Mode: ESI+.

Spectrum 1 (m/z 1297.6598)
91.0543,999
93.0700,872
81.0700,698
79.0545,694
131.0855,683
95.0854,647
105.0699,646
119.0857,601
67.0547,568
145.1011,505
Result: By mass alone: 131.0855 C10H11+, 93.0700 C7H9+, 91.0543 C7H7+, 81.0700 C6H9+, 79.0545 C6H7+. tR 7.8 min.

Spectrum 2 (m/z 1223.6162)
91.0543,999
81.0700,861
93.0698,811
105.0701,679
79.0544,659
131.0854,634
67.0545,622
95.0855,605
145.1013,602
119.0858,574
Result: Peaks explained: 91.0543 C7H7+, 81.0700 C6H9+. Tentative composition C60H96NaO24+. Confidence 0.58. tR 7.8 min.
Possible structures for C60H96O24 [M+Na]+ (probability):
CC=C(C)C(=O)OC1CC(C)(C)CC2C3=CCC4C5(C)CCC(OC6OC(C(=O)O)C(OC7OC(CO)C(O)C(O)C7OC7OC(CC)C(O)C(O)C7O)C(O)C6OC6OC(C)C(O)C(O)C6O)C(C)(C)C5CCC4(C)C3(C)CC(O)C12CO 0.18
something else 0.82

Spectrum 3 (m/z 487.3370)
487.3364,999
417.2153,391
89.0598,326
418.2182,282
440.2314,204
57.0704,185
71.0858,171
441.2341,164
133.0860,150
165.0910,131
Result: By mass alone: 89.0598 C4H9O2+, 71.0858 C5H11+, 57.0704 C4H9+. tR 6.3 min.

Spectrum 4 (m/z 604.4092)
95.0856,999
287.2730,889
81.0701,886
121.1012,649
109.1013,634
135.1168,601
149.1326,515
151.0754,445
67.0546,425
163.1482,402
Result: Assigned ions: 287.2730 C21H35+, 95.0856 C7H11+. Tentative composition C31H58NO10+. Confidence 0.56. tR 7.6 min.

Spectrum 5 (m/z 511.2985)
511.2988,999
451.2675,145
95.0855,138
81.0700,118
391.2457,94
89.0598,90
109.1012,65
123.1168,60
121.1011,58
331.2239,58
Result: By mass alone: 123.1168 C9H15+, 109.1012 C8H13+, 95.0855 C7H11+, 89.0598 C4H9O2+, 81.0700 C6H9+. tR 6.0 min.

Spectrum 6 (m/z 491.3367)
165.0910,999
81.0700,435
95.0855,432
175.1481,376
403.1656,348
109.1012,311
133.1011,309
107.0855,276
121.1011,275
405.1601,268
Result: By mass alone: 109.1012 C8H13+, 107.0855 C8H11+, 95.0855 C7H11+, 81.0700 C6H9+. tR 6.1 min.

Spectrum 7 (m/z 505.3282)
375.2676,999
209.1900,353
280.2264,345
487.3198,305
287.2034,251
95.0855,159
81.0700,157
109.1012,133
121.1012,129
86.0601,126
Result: Losses from the precursor: H2O to 487.3198. By mass alone: 109.1012 C8H13+, 95.0855 C7H11+, 86.0601 C4H8NO+, 81.0700 C6H9+. tR 6.1 min.

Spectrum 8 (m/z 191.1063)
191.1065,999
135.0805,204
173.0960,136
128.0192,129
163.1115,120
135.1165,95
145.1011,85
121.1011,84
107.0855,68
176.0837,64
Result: Losses from the precursor: H2O to 173.0960, CO to 163.1115, CH2O2 to 145.1011. By mass alone: 145.1011 C11H13+, 135.1165 C10H15+, 107.0855 C8H11+. tR 6.0 min.

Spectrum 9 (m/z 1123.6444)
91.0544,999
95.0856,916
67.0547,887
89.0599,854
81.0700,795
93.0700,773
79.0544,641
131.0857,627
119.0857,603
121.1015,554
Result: By mass alone: 95.0856 C7H11+, 91.0544 C7H7+, 89.0599 C4H9O2+, 81.0700 C6H9+, 67.0547 C5H7+. tR 8.5 min.

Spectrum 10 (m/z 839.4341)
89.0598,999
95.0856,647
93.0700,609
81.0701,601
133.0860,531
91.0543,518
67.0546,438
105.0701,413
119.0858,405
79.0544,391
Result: By mass alone: 95.0856 C7H11+, 93.0700 C7H9+, 91.0543 C7H7+, 89.0598 C4H9O2+, 81.0701 C6H9+. tR 7.7 min.

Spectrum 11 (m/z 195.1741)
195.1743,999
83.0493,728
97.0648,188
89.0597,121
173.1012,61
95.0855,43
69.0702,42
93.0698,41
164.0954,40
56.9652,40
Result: Fragments: 97.0648 C6H9O+, 95.0855 C7H11+, 93.0698 C7H9+, 83.0493 C5H7O+, 69.0702 C5H9+. Ion C13H23O+, likely [M+H]+ of C13H22O; structure open. Confidence 0.84. tR 6.4 min.
Possible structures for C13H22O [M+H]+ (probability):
C#CC(O)C=CCCCCCCCC (in silico) 0.10
2,4-Tridecadienal, CCCCCCCCC=CC=CC=O 0.04
5-octylcyclopent-2-en-1-one, CCCCCCCCC1CC=CC1=O 0.03
something else 0.83

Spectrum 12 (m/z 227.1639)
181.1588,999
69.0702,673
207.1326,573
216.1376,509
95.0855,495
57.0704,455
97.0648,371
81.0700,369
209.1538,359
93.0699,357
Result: Losses from the precursor: H2O to 209.1538, CH2O2 to 181.1588. By mass alone: 97.0648 C6H9O+, 95.0855 C7H11+, 81.0700 C6H9+, 69.0702 C5H9+, 57.0704 C4H9+. tR 5.9 min.

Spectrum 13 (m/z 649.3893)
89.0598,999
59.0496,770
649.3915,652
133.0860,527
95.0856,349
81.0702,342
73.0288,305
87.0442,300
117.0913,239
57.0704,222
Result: By mass alone: 95.0856 C7H11+, 89.0598 C4H9O2+, 81.0702 C6H9+, 73.0288 C3H5O2+, 59.0496 C3H7O+. tR 8.3 min.

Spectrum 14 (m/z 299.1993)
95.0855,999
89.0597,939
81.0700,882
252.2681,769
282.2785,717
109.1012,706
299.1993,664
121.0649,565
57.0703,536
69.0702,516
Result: By mass alone: 121.0649 C8H9O+, 109.1012 C8H13+, 95.0855 C7H11+, 89.0597 C4H9O2+, 81.0700 C6H9+. tR 6.1 min.

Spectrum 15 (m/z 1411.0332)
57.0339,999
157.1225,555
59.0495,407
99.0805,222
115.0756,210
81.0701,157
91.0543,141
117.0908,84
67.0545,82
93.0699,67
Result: By mass alone: 157.1225 C9H17O2+, 115.0756 C6H11O2+, 99.0805 C6H11O+, 59.0495 C3H7O+, 57.0339 C3H5O+. tR 9.3 min.

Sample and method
Organism: Homo sapiens
Instrument: Q Exactive
Study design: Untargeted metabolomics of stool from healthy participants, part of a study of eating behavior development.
This injection: material: stool; extract: ethanol-water (9:1); method: C18 RP-UHPLC, Q Exactive, positive mode; clinical group: healthy
Dataset: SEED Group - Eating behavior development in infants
Tags: Metabolomics
